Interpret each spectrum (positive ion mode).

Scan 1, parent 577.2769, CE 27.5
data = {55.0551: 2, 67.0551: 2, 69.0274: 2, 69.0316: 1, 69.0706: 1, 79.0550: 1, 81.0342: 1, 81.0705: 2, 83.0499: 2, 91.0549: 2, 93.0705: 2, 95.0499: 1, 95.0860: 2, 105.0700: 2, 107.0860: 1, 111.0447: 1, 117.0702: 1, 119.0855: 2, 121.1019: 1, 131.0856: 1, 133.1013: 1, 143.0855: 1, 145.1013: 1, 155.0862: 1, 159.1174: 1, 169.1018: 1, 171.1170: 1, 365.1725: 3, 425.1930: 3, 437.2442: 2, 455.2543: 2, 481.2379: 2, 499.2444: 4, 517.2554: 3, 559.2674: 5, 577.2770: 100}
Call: Tentative composition C32H42NaO8+. Estimated probability 0.75.
Peak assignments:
m/z 55.0551 C4H7+
m/z 67.0551 C5H7+
m/z 69.0316 C2H6NaO+
m/z 69.0706 C5H9+
m/z 79.0550 C6H7+
m/z 81.0342 C5H5O+
m/z 81.0705 C6H9+
m/z 83.0499 C5H7O+
m/z 91.0549 C7H7+
m/z 93.0705 C7H9+
m/z 95.0499 C6H7O+
m/z 95.0860 C7H11+
m/z 105.0700 C8H9+
m/z 107.0860 C8H11+
m/z 111.0447 C6H7O2+
m/z 117.0702 C9H9+
m/z 119.0855 C9H11+
m/z 121.1019 C9H13+
m/z 131.0856 C10H11+
m/z 133.1013 C10H13+
m/z 143.0855 C11H11+
m/z 145.1013 C11H13+
m/z 155.0862 C12H11+
m/z 159.1174 C12H15+
m/z 169.1018 C13H13+
m/z 171.1170 C13H15+
m/z 365.1725 C21H26NaO4+
m/z 425.1930 C23H30NaO6+
m/z 481.2379 C32H33O4+ (H9NaO4 lost)
m/z 517.2554 C30H38NaO6+ (C2H4O2 lost)
m/z 559.2674 C32H40NaO7+ (H2O lost)
m/z 577.2770 C32H42NaO8+ (precursor)

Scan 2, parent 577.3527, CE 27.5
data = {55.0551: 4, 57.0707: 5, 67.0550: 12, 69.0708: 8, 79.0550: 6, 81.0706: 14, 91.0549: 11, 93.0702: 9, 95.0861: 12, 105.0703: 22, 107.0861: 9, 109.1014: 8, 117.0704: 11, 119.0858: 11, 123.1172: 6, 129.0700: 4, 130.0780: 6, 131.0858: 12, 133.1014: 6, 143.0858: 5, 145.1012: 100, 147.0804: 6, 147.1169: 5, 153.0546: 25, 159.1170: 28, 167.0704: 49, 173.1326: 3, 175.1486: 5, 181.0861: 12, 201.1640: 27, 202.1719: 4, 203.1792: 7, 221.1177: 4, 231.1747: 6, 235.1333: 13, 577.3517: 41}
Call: Tentative composition C36H49O6+. Estimated probability 0.84.
Peak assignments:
m/z 57.0707 C4H9+
m/z 67.0550 C5H7+
m/z 69.0708 C5H9+
m/z 79.0550 C6H7+
m/z 81.0706 C6H9+
m/z 91.0549 C7H7+
m/z 93.0702 C7H9+
m/z 95.0861 C7H11+
m/z 105.0703 C8H9+
m/z 107.0861 C8H11+
m/z 109.1014 C8H13+
m/z 117.0704 C9H9+
m/z 119.0858 C9H11+
m/z 123.1172 C9H15+
m/z 129.0700 C10H9+
m/z 131.0858 C10H11+
m/z 133.1014 C10H13+
m/z 143.0858 C11H11+
m/z 145.1012 C11H13+
m/z 147.0804 C10H11O+
m/z 147.1169 C11H15+
m/z 153.0546 C8H9O3+
m/z 159.1170 C12H15+
m/z 167.0704 C9H11O3+
m/z 175.1486 C13H19+
m/z 181.0861 C10H13O3+
m/z 201.1640 C15H21+
m/z 203.1792 C15H23+
m/z 221.1177 C13H17O3+
m/z 231.1747 C16H23O+
m/z 235.1333 C14H19O3+
m/z 577.3517 C36H49O6+ (precursor)
Structure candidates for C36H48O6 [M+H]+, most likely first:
Doramectin congener 2, CC1=CC=CC(C)C(O)C(C)=CCC2CC(CC3(C=CC(C)C(C4CCCCC4)O3)O2)OC(=O)c2cc(C)c(O)cc21: 10%
something else: 90%

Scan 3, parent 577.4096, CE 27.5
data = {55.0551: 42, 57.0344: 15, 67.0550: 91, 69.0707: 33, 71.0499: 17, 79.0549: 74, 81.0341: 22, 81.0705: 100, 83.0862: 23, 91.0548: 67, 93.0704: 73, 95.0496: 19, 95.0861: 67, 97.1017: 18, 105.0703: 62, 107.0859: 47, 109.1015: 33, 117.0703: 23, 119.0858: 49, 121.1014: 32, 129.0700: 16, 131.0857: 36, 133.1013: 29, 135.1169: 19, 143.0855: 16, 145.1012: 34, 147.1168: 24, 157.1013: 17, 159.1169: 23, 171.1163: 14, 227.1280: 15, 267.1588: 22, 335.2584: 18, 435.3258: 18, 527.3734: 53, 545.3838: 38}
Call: Likely formula C34H56O7 ([M+H]+, ion C34H57O7+). Estimated probability 0.76.
Peak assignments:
m/z 55.0551 C4H7+
m/z 57.0344 C3H5O+
m/z 67.0550 C5H7+
m/z 69.0707 C5H9+
m/z 71.0499 C4H7O+
m/z 79.0549 C6H7+
m/z 81.0341 C5H5O+
m/z 81.0705 C6H9+
m/z 83.0862 C6H11+
m/z 91.0548 C7H7+
m/z 93.0704 C7H9+
m/z 95.0496 C6H7O+
m/z 95.0861 C7H11+
m/z 97.1017 C7H13+
m/z 105.0703 C8H9+
m/z 107.0859 C8H11+
m/z 109.1015 C8H13+
m/z 117.0703 C9H9+
m/z 119.0858 C9H11+
m/z 121.1014 C9H13+
m/z 129.0700 C10H9+
m/z 131.0857 C10H11+
m/z 133.1013 C10H13+
m/z 135.1169 C10H15+
m/z 143.0855 C11H11+
m/z 145.1012 C11H13+
m/z 147.1168 C11H15+
m/z 157.1013 C12H13+
m/z 159.1169 C12H15+
m/z 171.1163 C13H15+
m/z 227.1280 C12H19O4+
m/z 267.1588 C15H23O4+
m/z 335.2584 C21H35O3+
m/z 527.3734 C33H51O5+ (CH6O2 lost)
m/z 545.3838 C33H53O6+ (CH4O lost)

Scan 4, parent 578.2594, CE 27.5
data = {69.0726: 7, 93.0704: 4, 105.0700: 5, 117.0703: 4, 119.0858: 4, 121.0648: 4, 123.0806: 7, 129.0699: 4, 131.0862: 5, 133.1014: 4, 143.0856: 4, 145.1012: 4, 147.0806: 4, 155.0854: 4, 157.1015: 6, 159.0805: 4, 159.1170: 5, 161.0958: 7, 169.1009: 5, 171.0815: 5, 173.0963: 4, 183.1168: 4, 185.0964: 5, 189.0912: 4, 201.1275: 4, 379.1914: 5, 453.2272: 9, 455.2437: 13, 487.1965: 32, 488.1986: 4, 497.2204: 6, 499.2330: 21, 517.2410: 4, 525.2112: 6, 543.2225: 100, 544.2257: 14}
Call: Tentative composition C29H40NO11+. Estimated probability 0.84.
Peak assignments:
m/z 105.0700 C8H9+
m/z 117.0703 C9H9+
m/z 119.0858 C9H11+
m/z 123.0806 C8H11O+
m/z 131.0862 C10H11+
m/z 143.0856 C11H11+
m/z 145.1012 C11H13+
m/z 147.0806 C10H11O+
m/z 155.0854 C12H11+
m/z 157.1015 C12H13+
m/z 159.0805 C11H11O+
m/z 159.1170 C12H15+
m/z 161.0958 C11H13O+
m/z 169.1009 C13H13+
m/z 171.0815 C12H11O+
m/z 185.0964 C13H13O+
m/z 189.0912 C12H13O2+
m/z 201.1275 C14H17O+
m/z 379.1914 C24H27O4+
m/z 453.2272 C27H33O6+
m/z 455.2437 C27H35O6+
m/z 487.1965 C26H31O9+ (C3H9NO2 lost)
m/z 499.2330 C28H35O8+ (CH5NO3 lost)
m/z 525.2112 C29H33O9+ (2 H2O + NH3 lost)
m/z 543.2225 C29H35O10+ (H2O + NH3 lost)

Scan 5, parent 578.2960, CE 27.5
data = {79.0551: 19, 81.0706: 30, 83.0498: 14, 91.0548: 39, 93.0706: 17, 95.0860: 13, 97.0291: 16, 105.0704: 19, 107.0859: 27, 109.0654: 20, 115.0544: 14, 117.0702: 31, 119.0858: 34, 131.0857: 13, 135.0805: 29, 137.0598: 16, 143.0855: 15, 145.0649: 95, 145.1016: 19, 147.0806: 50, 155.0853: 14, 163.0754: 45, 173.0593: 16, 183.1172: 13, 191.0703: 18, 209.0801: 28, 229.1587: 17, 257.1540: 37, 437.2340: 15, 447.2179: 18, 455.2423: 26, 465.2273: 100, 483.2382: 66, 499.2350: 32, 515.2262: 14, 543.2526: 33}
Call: Tentative composition C30H44NO10+. Estimated probability 0.82.
Peak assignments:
m/z 79.0551 C6H7+
m/z 81.0706 C6H9+
m/z 83.0498 C5H7O+
m/z 91.0548 C7H7+
m/z 93.0706 C7H9+
m/z 95.0860 C7H11+
m/z 97.0291 C5H5O2+
m/z 105.0704 C8H9+
m/z 107.0859 C8H11+
m/z 109.0654 C7H9O+
m/z 115.0544 C9H7+
m/z 117.0702 C9H9+
m/z 119.0858 C9H11+
m/z 131.0857 C10H11+
m/z 135.0805 C9H11O+
m/z 137.0598 C8H9O2+
m/z 143.0855 C11H11+
m/z 145.0649 C10H9O+
m/z 145.1016 C11H13+
m/z 147.0806 C10H11O+
m/z 155.0853 C12H11+
m/z 163.0754 C10H11O2+
m/z 173.0593 C11H9O2+
m/z 183.1172 C14H15+
m/z 191.0703 C11H11O3+
m/z 229.1587 C16H21O+
m/z 257.1540 C17H21O2+
m/z 437.2340 C27H33O5+
m/z 447.2179 C28H31O5+
m/z 455.2423 C27H35O6+
m/z 465.2273 C28H33O6+
m/z 483.2382 C28H35O7+ (C2H9NO3 lost)
m/z 499.2350 C28H35O8+ (C2H9NO2 lost)

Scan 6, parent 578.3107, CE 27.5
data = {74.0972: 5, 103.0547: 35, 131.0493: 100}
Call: Tentative composition C34H44NO7+. Estimated probability 0.73.
Peak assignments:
m/z 74.0972 C4H12N+
m/z 103.0547 C8H7+
m/z 131.0493 C9H7O+

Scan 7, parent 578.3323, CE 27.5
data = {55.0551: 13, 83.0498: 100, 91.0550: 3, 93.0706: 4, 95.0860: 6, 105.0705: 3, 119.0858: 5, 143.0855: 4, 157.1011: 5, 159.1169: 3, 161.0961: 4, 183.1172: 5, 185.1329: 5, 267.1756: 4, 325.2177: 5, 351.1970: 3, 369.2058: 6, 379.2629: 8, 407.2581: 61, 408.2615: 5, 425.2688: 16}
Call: Tentative composition C31H48NO9+. Estimated probability 0.63.
Peak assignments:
m/z 55.0551 C4H7+
m/z 83.0498 C5H7O+
m/z 95.0860 C7H11+
m/z 119.0858 C9H11+
m/z 157.1011 C12H13+
m/z 183.1172 C14H15+
m/z 185.1329 C14H17+
m/z 325.2177 C22H29O2+
m/z 369.2058 C23H29O4+
m/z 379.2629 C26H35O2+
m/z 425.2688 C27H37O4+

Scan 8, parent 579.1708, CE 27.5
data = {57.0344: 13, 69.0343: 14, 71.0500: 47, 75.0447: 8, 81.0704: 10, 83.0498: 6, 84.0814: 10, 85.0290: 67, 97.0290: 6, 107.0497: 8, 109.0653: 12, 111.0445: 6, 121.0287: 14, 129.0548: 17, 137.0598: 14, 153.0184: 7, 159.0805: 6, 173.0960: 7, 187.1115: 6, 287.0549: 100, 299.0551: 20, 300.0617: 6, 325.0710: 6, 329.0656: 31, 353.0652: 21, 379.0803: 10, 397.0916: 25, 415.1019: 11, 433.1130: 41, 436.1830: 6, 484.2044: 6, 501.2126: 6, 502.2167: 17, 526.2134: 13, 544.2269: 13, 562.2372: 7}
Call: Mass differences fit C6H10O4 to 433.1130. By mass alone: 173.0960 C12H13O+, 129.0548 C6H9O3+, 111.0445 C6H7O2+, 109.0653 C7H9O+, 107.0497 C7H7O+, 97.0290 C5H5O2+, 85.0290 C4H5O2+, 84.0814 C5H10N+, 83.0498 C5H7O+, 81.0704 C6H9+, 75.0447 C3H7O2+.

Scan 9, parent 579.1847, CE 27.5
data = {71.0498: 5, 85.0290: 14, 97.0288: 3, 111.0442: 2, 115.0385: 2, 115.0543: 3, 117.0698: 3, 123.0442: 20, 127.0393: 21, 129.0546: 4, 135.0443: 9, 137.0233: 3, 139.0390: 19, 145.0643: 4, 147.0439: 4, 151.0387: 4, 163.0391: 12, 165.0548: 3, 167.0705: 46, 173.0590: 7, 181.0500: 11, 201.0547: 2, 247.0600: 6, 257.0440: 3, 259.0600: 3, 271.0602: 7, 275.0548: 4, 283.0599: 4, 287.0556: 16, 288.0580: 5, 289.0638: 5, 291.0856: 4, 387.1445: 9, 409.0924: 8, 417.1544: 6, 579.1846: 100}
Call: By mass alone: 139.0390 C7H7O3+, 129.0546 C6H9O3+, 127.0393 C6H7O3+, 123.0442 C7H7O2+, 117.0698 C9H9+, 115.0543 C9H7+, 111.0442 C6H7O2+, 97.0288 C5H5O2+, 85.0290 C4H5O2+. Candidate ion formulas, none certain: C29H32NaO11+ 0.08.

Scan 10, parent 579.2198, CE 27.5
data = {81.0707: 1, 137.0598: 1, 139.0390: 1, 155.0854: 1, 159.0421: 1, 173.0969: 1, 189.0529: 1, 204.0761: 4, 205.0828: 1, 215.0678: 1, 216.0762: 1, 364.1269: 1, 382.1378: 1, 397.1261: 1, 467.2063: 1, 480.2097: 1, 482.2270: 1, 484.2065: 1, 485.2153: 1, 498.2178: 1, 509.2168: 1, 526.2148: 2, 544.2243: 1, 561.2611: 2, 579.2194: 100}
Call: Tentative composition C30H36NaO10+. Estimated probability 0.72.
Peak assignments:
m/z 81.0707 C6H9+
m/z 137.0598 C8H9O2+
m/z 139.0390 C7H7O3+
m/z 155.0854 C12H11+
m/z 159.0421 C8H8NaO2+
m/z 173.0969 C12H13O+
m/z 189.0529 C9H10NaO3+
m/z 204.0761 C10H13NaO3+•
m/z 215.0678 C11H12NaO3+
m/z 216.0762 C11H13NaO3+•
m/z 397.1261 C20H22NaO7+
m/z 484.2065 C25H33NaO8+•
m/z 579.2194 C30H36NaO10+ (precursor)
Structure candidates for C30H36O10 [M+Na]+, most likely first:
COc1cc(C(O)C(CO)Oc2ccc(CC3COC(c4ccc(O)c(OC)c4)C3CO)cc2OC)ccc1O: 12%
COc1cc(CC2COC(c3ccc(OC(CO)C(O)c4ccc(O)c(OC)c4)c(OC)c3)C2CO)ccc1O: 7%
COC1=CC2(C=CC1=O)C(CO)C(c1ccc(O)c(OC)c1)OC2C(CO)Oc1ccc(CCCO)cc1OC: 5%
something else: 76%

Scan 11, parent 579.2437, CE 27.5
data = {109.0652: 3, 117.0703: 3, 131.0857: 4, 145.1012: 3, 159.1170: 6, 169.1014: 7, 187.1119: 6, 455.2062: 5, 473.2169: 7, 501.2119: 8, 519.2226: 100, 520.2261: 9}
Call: Likely formula C29H38O12 ([M+H]+, ion C29H39O12+). Estimated probability 0.75.
Peak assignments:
m/z 159.1170 C12H15+
m/z 169.1014 C13H13+
m/z 187.1119 C13H15O+
m/z 455.2062 C26H31O7+
m/z 473.2169 C26H33O8+
m/z 501.2119 C27H33O9+ (C2H6O3 lost)
m/z 519.2226 C27H35O10+ (C2H4O2 lost)

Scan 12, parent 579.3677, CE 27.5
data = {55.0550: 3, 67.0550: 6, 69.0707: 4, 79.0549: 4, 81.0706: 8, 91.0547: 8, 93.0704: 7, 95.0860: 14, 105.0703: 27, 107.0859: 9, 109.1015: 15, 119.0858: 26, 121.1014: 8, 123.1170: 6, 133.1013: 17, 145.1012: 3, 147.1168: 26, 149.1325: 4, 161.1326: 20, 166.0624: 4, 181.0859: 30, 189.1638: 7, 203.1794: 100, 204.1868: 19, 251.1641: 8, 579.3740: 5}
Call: Tentative composition C36H51O6+. Estimated probability 0.77.
Peak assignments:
m/z 67.0550 C5H7+
m/z 69.0707 C5H9+
m/z 81.0706 C6H9+
m/z 91.0547 C7H7+
m/z 93.0704 C7H9+
m/z 95.0860 C7H11+
m/z 105.0703 C8H9+
m/z 107.0859 C8H11+
m/z 109.1015 C8H13+
m/z 119.0858 C9H11+
m/z 121.1014 C9H13+
m/z 123.1170 C9H15+
m/z 133.1013 C10H13+
m/z 147.1168 C11H15+
m/z 161.1326 C12H17+
m/z 181.0859 C10H13O3+
m/z 189.1638 C14H21+
m/z 203.1794 C15H23+
m/z 204.1868 C15H24+•
m/z 251.1641 C15H23O3+
m/z 579.3740 C36H51O6+ (precursor)

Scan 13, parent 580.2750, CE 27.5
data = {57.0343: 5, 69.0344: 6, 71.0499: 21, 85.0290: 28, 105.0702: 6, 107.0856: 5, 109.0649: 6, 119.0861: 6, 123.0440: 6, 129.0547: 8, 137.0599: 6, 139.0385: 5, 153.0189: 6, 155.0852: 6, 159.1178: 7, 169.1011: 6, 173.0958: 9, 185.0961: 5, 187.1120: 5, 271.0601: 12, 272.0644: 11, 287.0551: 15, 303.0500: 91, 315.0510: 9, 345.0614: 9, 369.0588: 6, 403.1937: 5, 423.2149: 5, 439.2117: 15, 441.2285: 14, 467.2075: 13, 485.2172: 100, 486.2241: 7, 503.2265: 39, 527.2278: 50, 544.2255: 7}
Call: Tentative composition C29H42NO11+. Estimated probability 0.87.
Peak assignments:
m/z 57.0343 C3H5O+
m/z 69.0344 C4H5O+
m/z 71.0499 C4H7O+
m/z 85.0290 C4H5O2+
m/z 105.0702 C8H9+
m/z 107.0856 C8H11+
m/z 109.0649 C7H9O+
m/z 119.0861 C9H11+
m/z 123.0440 C7H7O2+
m/z 129.0547 C6H9O3+
m/z 137.0599 C8H9O2+
m/z 139.0385 C7H7O3+
m/z 153.0189 C7H5O4+
m/z 155.0852 C12H11+
m/z 159.1178 C12H15+
m/z 169.1011 C13H13+
m/z 173.0958 C12H13O+
m/z 185.0961 C13H13O+
m/z 187.1120 C13H15O+
m/z 271.0601 C15H11O5+
m/z 287.0551 C15H11O6+
m/z 303.0500 C15H11O7+
m/z 315.0510 C16H11O7+
m/z 439.2117 C26H31O6+
m/z 441.2285 C26H33O6+
m/z 467.2075 C27H31O7+
m/z 485.2172 C27H33O8+ (C2H9NO3 lost)
m/z 527.2278 C29H35O9+ (2 H2O + NH3 lost)

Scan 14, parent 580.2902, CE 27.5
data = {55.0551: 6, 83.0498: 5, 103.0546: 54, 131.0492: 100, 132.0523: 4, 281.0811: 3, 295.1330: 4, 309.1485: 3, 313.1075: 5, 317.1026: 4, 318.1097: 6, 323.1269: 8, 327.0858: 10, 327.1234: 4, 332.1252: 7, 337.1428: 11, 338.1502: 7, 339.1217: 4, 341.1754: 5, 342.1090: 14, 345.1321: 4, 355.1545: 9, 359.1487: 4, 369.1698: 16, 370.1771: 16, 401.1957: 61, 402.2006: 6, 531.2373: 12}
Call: Tentative composition C33H42NO8+. Estimated probability 0.81.
Peak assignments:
m/z 55.0551 C4H7+
m/z 83.0498 C5H7O+
m/z 103.0546 C8H7+
m/z 131.0492 C9H7O+
m/z 295.1330 C19H19O3+
m/z 313.1075 C18H17O5+
m/z 327.1234 C19H19O5+
m/z 341.1754 C21H25O4+
m/z 355.1545 C21H23O5+
m/z 359.1487 C20H23O6+
m/z 369.1698 C22H25O5+
m/z 370.1771 C22H26O5+•
m/z 401.1957 C23H29O6+
m/z 531.2373 C32H35O7+ (CH7NO lost)

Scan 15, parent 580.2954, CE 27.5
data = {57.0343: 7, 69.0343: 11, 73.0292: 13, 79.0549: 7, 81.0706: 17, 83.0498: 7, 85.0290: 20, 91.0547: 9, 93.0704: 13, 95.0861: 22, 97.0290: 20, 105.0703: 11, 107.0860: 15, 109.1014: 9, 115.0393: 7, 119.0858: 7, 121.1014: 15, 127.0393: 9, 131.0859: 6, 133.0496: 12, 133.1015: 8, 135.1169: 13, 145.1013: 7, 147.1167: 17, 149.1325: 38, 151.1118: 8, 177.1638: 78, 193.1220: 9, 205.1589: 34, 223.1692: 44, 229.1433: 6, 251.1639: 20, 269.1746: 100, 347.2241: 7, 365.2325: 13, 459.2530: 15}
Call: By mass alone: 151.1118 C10H15O+, 149.1325 C11H17+, 147.1167 C11H15+, 145.1013 C11H13+, 135.1169 C10H15+, 133.1015 C10H13+, 133.0496 C5H9O4+, 131.0859 C10H11+, 127.0393 C6H7O3+, 121.1014 C9H13+, 119.0858 C9H11+, 115.0393 C5H7O3+, 109.1014 C8H13+, 107.0860 C8H11+, 105.0703 C8H9+, 97.0290 C5H5O2+, 95.0861 C7H11+, 93.0704 C7H9+, 91.0547 C7H7+, 85.0290 C4H5O2+. Candidate ion formulas, none certain: C26H46NO13+ 0.43.

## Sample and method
Source given for the study: Schisandra chinensis
Acquired on: Q Exactive
Dataset: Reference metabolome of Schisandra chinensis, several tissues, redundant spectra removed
